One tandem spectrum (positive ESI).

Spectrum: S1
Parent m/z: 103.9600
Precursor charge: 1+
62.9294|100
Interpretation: Reads as inorganic or metal-containing ion. This scan alone may not settle the call. Estimated probability 0.78. Eluted at 10.8 min.

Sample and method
Source: Mus musculus
MS platform: Q Exactive
Preparation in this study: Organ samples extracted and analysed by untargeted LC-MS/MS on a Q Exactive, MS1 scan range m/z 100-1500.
Sample metadata: sex: female
Study: ABX 3D Mouse Plates 22-28
Repository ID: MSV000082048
